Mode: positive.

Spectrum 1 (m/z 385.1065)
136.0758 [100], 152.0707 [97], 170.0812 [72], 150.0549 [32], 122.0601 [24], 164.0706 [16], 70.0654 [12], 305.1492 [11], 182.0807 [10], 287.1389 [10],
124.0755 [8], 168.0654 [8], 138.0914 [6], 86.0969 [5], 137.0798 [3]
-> Neutral losses: SO3 to 305.1492. Fragments with one fitting formula: 170.0812 C8H12NO3+, 168.0654 C8H10NO3+, 152.0707 C8H10NO2+, 138.0914 C8H12NO+, 136.0758 C8H10NO+, 124.0755 C7H10NO+, 122.0601 C7H8NO+, 70.0654 C4H8N+. Commonly read as 136.0758 (tyrosine immonium), though other structures fit. Tentative formulas, best first: C16H21N2O7S+, score 0.38. Elutes at 133 s.

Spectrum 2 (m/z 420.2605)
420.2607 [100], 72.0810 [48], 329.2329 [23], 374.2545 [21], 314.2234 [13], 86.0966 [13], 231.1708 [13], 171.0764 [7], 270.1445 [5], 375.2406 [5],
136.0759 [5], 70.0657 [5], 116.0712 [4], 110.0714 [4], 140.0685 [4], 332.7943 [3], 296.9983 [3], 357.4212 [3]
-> Neutral losses: CH3NO to 375.2406, CH2O2 to 374.2545. Fragments with one fitting formula: 171.0764 C7H11N2O3+, 136.0759 C8H10NO+, 116.0712 C5H10NO2+, 110.0714 C5H8N3+, 86.0966 C5H12N+, 72.0810 C4H10N+, 70.0657 C4H8N+. Commonly read as 86.0966 (leucine or isoleucine immonium), though other structures fit. Tentative formulas, best first: C21H34N5O4+, score 0.42. Elutes at 133 s.

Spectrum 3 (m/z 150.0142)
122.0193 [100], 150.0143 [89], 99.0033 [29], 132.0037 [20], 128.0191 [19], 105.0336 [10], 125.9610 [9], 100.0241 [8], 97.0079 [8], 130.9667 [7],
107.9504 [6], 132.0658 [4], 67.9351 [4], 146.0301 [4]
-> Neutral losses: H2O to 132.0037, CO to 122.0193. Elutes at 135 s.

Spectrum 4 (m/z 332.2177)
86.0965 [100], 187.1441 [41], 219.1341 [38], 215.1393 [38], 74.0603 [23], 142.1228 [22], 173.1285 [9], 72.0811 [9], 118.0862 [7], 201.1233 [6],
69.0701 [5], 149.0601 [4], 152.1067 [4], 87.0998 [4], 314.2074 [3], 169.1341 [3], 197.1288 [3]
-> [M+H]+ of C15H29N3O5; a weak lead is Ile-Thr-Val, CCC(C)C(N)C(=O)NC(C(=O)NC(C(=O)O)C(C)C)C(C)O or something close to it. Confidence 0.52. Elutes at 137 s.
Chance of each structure for C15H29N3O5 [M+H]+: 41% Ile-Thr-Val, CCC(C)C(N)C(=O)NC(C(=O)NC(C(=O)O)C(C)C)C(C)O; 7% Leu-Thr-Val, CC(C)CC(N)C(=O)NC(C(=O)NC(C(=O)O)C(C)C)C(C)O; 52% other
Peak formulas, by exact mass: 219.1341 C9H19N2O4+ loss of C6H11NO; 215.1393 C10H19N2O3+ loss of C5H11NO2; 201.1233 C9H17N2O3+ loss of C6H13NO2; 187.1441 C9H19N2O2+ loss of C6H11NO3; 173.1285 C8H17N2O2+ loss of C7H13NO3; 149.0601 C9H9O2+ loss of C6H21N3O3; 142.1228 C8H16NO+ loss of C7H14N2O4; 118.0862 C5H12NO2+; 86.0965 C5H12N+; 74.0603 C3H8NO+; 72.0811 C4H10N+; 69.0701 C5H9+

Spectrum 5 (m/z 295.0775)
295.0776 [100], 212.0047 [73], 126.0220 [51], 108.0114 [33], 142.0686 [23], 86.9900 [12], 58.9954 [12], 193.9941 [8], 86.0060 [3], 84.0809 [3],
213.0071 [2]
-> Ion C10H19N2O4S2+, likely [M+H]+ of C10H18N2O4S2; structure open. Confidence 0.80. Elutes at 137 s.
Chance of each structure for C10H18N2O4S2 [M+H]+: 48% CCC(C)C1=NC(C(=O)NCCS(=O)(=O)O)CS1; 52% other
Peak formulas, by exact mass: 295.0776 C10H19N2O4S2+ (precursor); 212.0047 C5H10NO4S2+ loss of C5H9N; 193.9941 C5H8NO3S2+ loss of C5H11NO; 142.0686 C7H12NS+ loss of C3H7NO4S; 126.0220 C2H8NO3S+ loss of C8H11NOS; 108.0114 C2H6NO2S+ loss of C8H13NO2S; 86.9900 C3H3OS+; 86.0060 C3H4NS+; 58.9954 C2H3S+

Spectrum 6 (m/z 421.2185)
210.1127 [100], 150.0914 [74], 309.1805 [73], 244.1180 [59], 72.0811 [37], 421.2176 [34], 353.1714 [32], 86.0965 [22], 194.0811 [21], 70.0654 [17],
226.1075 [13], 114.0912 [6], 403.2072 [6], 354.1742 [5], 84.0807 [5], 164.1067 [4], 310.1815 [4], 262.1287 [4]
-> Ion C18H33N2O9+, likely [M+H]+ of C18H32N2O9; structure open. Confidence 0.78. Elutes at 138 s.
Peak formulas, by exact mass: 421.2176 C18H33N2O9+ (precursor); 403.2072 C18H31N2O8+ loss of H2O; 353.1714 C17H25N2O6+ loss of CH8O3; 309.1805 C16H25N2O4+ loss of C2H8O5; 244.1180 C11H18NO5+ loss of C7H15NO4; 226.1075 C11H16NO4+ loss of C7H17NO5; 210.1127 C11H16NO3+; 194.0811 C10H12NO3+; 164.1067 C10H14NO+; 150.0914 C9H12NO+; 114.0912 C6H12NO+; 86.0965 C5H12N+; 84.0807 C5H10N+; 72.0811 C4H10N+; 70.0654 C4H8N+

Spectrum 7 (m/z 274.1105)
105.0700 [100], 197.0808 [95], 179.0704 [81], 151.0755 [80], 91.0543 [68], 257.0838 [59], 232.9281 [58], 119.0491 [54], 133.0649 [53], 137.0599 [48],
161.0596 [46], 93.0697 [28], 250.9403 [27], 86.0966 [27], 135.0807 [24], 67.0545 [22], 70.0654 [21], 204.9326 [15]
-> Tentative composition C12H20NO4S+. Confidence 0.80. Elutes at 140 s.
Peak formulas, by exact mass: 257.0838 C12H17O4S+ loss of NH3; 197.0808 C10H13O4+ loss of C2H7NS; 179.0704 C10H11O3+ loss of C2H9NOS; 161.0596 C10H9O2+ loss of C2H11NO2S; 151.0755 C9H11O2+ loss of C3H9NO2S; 137.0599 C8H9O2+ loss of C4H11NO2S; 135.0807 C9H11O+ loss of C3H9NO3S; 133.0649 C9H9O+ loss of C3H11NO3S; 119.0491 C8H7O+ loss of C4H13NO3S; 105.0700 C8H9+ loss of C4H11NO4S; 93.0697 C7H9+ loss of C5H11NO4S; 91.0543 C7H7+ loss of C5H13NO4S; 67.0545 C5H7+

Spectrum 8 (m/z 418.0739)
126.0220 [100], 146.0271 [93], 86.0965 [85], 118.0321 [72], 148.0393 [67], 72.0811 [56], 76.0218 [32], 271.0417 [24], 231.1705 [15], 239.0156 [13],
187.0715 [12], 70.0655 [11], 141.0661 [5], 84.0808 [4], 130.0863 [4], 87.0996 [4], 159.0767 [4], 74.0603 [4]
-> Tentative composition C15H20N3O7S2+. Confidence 0.52. Elutes at 140 s.
Peak formulas, by exact mass: 271.0417 C7H15N2O5S2+ loss of C8H5NO2; 187.0715 C7H11N2O4+; 159.0767 C6H11N2O3+; 148.0393 C8H6NO2+; 146.0271 C5H8NO2S+; 141.0661 C6H9N2O2+; 130.0863 C6H12NO2+; 126.0220 C2H8NO3S+; 118.0321 C4H8NOS+; 86.0965 C5H12N+; 84.0808 C5H10N+; 76.0218 C2H6NS+; 74.0603 C3H8NO+; 72.0811 C4H10N+; 70.0655 C4H8N+

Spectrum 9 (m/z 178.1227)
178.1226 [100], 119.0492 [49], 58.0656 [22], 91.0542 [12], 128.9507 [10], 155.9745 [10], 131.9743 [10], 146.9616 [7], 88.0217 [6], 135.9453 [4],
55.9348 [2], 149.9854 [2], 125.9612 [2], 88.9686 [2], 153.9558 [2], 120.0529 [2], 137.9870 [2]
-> [M]+ of C11H16NO, probably trimethyl(phenacyl)azanium, C[N+](C)(C)CC(=O)c1ccccc1. Confidence 0.74. Elutes at 141 s.
Chance of each structure for C11H16NO [M]+: 74% trimethyl(phenacyl)azanium, C[N+](C)(C)CC(=O)c1ccccc1; 26% other
Peak formulas, by exact mass: 178.1226 C11H16NO+ (precursor); 119.0492 C8H7O+ loss of C3H9N; 91.0542 C7H7+ loss of C4H9NO; 58.0656 C3H8N+ dimethyliminium

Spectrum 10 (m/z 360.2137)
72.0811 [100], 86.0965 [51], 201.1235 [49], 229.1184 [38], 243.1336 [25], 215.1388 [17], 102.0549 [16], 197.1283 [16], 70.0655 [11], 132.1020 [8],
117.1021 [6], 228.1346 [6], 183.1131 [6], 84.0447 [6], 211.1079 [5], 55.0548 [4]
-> Ion C16H30N3O6+, likely [M+H]+ of C16H29N3O6; structure open. Confidence 0.98. Elutes at 142 s.
Chance of each structure for C16H29N3O6 [M+H]+: 7% Val-Glu-Ile, CCC(C)C(NC(=O)C(CCC(=O)O)NC(=O)C(N)C(C)C)C(=O)O; 3% Glu-Val-Ile, CCC(C)C(NC(=O)C(NC(=O)C(N)CCC(=O)O)C(C)C)C(=O)O; 90% other
Peak formulas, by exact mass: 243.1336 C11H19N2O4+ loss of C5H11NO2; 229.1184 C10H17N2O4+ loss of C6H13NO2; 228.1346 C10H18N3O3+ loss of C6H12O3; 215.1388 C10H19N2O3+ loss of C6H11NO3; 211.1079 C10H15N2O3+ loss of C6H15NO3; 201.1235 C9H17N2O3+ loss of C7H13NO3; 197.1283 C10H17N2O2+ loss of C6H13NO4; 183.1131 C9H15N2O2+ loss of C7H15NO4; 132.1020 C6H14NO2+; 117.1021 C5H13N2O+; 102.0549 C4H8NO2+; 86.0965 C5H12N+; 84.0447 C4H6NO+; 72.0811 C4H10N+; 70.0655 C4H8N+; 55.0548 C4H7+

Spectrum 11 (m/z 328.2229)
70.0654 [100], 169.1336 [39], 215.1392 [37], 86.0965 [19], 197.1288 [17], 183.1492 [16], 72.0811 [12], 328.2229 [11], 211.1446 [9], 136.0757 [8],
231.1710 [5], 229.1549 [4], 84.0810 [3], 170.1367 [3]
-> [M+H]+ of C16H29N3O4; a weak lead is CCC(C)C(NC(=O)C1CCCN1C(=O)C(N)C(C)C)C(=O)O or something close to it. Confidence 0.52. Elutes at 142 s.
Chance of each structure for C16H29N3O4 [M+H]+: 28% Ile-Pro-Val, CCC(C)C(N)C(=O)N1CCCC1C(=O)NC(C(=O)O)C(C)C; 10% Leu-Pro-Val, CC(C)CC(N)C(=O)N1CCCC1C(=O)NC(C(=O)O)C(C)C; 3% CCC(C)C(NC(=O)C1CCCN1C(=O)C(N)C(C)C)C(=O)O; 59% other
Peak formulas, by exact mass: 328.2229 C16H30N3O4+ (precursor); 231.1710 C11H23N2O3+ loss of C5H7NO; 229.1549 C11H21N2O3+ loss of C5H9NO; 215.1392 C10H19N2O3+ loss of C6H11NO; 211.1446 C11H19N2O2+ loss of C5H11NO2; 197.1288 C10H17N2O2+ loss of C6H13NO2; 183.1492 C10H19N2O+ loss of C6H11NO3; 169.1336 C9H17N2O+ loss of C7H13NO3; 136.0757 C8H10NO+ loss of C8H20N2O3; 86.0965 C5H12N+; 72.0811 C4H10N+; 70.0654 C4H8N+

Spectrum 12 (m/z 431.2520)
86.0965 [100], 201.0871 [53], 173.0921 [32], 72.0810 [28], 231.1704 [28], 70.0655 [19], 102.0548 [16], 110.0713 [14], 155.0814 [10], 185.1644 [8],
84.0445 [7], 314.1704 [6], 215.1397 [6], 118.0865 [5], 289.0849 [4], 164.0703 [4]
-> [M+H]+ of C19H34N4O7; a weak lead is CCC(C)C(N)C(=O)NC(C)C(=O)NC(C(=O)NC(CCC(=O)O)C(=O)O)C(C)C or something close to it. Confidence 0.51. Elutes at 143 s.
Peak formulas, by exact mass: 314.1704 C14H24N3O5+ loss of C5H11NO2; 231.1704 C11H23N2O3+; 215.1397 C10H19N2O3+; 201.0871 C8H13N2O4+; 185.1644 C10H21N2O+; 173.0921 C7H13N2O3+; 164.0703 C9H10NO2+; 155.0814 C7H11N2O2+; 118.0865 C5H12NO2+; 110.0713 C5H8N3+; 102.0548 C4H8NO2+; 86.0965 C5H12N+; 84.0445 C4H6NO+; 72.0810 C4H10N+; 70.0655 C4H8N+

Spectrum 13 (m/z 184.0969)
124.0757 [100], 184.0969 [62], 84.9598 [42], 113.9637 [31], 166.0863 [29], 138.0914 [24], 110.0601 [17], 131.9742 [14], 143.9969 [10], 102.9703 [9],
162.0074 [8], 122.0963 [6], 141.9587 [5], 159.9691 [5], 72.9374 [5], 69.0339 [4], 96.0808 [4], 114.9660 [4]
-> Tentative composition C9H14NO3+. The call may need more than this one scan. Confidence 0.63. Elutes at 143 s.
Peak formulas, by exact mass: 184.0969 C9H14NO3+ (precursor); 166.0863 C9H12NO2+ loss of H2O; 138.0914 C8H12NO+ loss of CH2O2; 124.0757 C7H10NO+ loss of C2H4O2; 122.0963 C8H12N+ loss of CH2O3; 110.0601 C6H8NO+ loss of C3H6O2; 69.0339 C4H5O+ loss of C5H9NO2

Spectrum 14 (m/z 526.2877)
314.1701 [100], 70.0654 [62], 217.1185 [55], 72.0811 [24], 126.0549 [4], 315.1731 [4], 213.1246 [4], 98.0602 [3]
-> Tentative composition C24H40N5O8+. Confidence 0.66. Elutes at 144 s.
Peak formulas, by exact mass: 314.1701 C14H24N3O5+; 217.1185 C9H17N2O4+; 126.0549 C6H8NO2+; 72.0811 C4H10N+; 70.0654 C4H8N+

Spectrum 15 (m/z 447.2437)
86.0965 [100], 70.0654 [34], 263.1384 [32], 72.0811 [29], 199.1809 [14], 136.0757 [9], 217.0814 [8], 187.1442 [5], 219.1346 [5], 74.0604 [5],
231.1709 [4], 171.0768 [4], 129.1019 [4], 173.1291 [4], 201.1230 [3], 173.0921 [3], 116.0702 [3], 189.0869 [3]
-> Ion C19H35N4O8+, likely [M+H]+ of C19H34N4O8; structure open. Confidence 0.89. Elutes at 144 s.
Peak formulas, by exact mass: 231.1709 C11H23N2O3+; 219.1346 C9H19N2O4+; 217.0814 C8H13N2O5+; 199.1809 C11H23N2O+; 187.1442 C9H19N2O2+; 171.0768 C7H11N2O3+; 136.0757 C8H10NO+; 129.1019 C6H13N2O+; 86.0965 C5H12N+; 74.0604 C3H8NO+; 72.0811 C4H10N+; 70.0654 C4H8N+

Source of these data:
Species: Mus musculus
Instrument: Q Exactive
Preparation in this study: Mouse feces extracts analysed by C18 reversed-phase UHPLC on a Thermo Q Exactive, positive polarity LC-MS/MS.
Medium: high-fat diet
Material: feces
Title: SEED - Fpr1
